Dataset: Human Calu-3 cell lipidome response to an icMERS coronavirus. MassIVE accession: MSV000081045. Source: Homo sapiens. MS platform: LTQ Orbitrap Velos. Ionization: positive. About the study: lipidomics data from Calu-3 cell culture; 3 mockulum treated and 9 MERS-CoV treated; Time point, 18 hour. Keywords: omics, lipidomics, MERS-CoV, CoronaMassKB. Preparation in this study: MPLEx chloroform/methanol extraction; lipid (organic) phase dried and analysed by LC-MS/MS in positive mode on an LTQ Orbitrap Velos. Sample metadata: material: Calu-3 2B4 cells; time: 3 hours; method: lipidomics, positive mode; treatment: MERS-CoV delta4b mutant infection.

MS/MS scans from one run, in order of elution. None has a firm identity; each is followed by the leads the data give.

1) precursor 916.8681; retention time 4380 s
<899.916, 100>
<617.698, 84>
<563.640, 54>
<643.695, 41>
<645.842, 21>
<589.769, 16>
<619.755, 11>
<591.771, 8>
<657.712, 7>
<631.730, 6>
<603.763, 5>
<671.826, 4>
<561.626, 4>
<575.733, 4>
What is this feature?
Ion formula probably C59H114NO5+. A better scan would help confirm this.

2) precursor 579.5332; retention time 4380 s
<579.533, 100> <C37H71O4+ precursor>
<95.085, 45> <C7H11+>
<109.101, 30> <C8H13+>
<97.101, 20> <C7H13+>
<123.117, 18> <C9H15+>
<239.237, 15> <C16H31O+>
<137.132, 9> <C10H17+>
<111.117, 9> <C8H15+>
<121.101, 7> <C9H13+>
<135.117, 7> <C10H15+>
<267.269, 6> <C18H35O+>
<96.088, 6>
<265.252, 5> <C18H33O+>
<266.256, 5>
<151.148, 5> <C11H19+>
<110.104, 5>
<149.132, 4> <C11H17+>
<165.163, 4> <C12H21+>
Identity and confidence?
Ion formula probably C37H71O4+.

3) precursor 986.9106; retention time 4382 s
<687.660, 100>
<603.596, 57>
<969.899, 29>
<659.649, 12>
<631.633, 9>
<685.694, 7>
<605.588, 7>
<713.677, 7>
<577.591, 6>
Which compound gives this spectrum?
Composition C63H120NO6+; not identified further. A better scan would help confirm this.

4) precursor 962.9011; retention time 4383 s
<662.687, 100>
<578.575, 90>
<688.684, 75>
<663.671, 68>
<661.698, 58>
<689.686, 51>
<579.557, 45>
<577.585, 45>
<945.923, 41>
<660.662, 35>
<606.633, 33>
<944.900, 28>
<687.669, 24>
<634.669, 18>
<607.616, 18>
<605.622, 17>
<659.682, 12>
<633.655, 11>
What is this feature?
Ion formula probably C61H118NO6+. What was isolated is the M+2 isotope of that ion.

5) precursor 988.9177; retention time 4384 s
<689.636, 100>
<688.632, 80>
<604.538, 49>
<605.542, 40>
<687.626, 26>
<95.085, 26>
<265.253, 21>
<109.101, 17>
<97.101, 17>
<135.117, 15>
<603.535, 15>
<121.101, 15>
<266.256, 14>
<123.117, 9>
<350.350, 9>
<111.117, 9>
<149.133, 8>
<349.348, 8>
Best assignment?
Ion formula probably C63H120NO6+. What was isolated is the M+2 isotope of that ion.

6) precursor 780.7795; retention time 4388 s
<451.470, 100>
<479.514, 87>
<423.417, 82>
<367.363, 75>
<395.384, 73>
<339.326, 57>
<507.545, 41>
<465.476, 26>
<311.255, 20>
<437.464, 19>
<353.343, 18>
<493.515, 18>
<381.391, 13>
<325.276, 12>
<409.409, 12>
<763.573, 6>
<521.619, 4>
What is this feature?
Ion formula probably C50H102NO4+. A better scan would help confirm this.

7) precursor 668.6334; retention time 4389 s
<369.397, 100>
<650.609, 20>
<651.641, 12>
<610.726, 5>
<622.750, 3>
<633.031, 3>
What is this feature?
Ion formula probably C45H82NO2+.

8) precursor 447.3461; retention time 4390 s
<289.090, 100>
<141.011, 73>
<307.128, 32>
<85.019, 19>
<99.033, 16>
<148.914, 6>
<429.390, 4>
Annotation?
Ion formula probably C28H47O4+. A better scan would help confirm this. Much of the strong signal is not assigned to this ion.
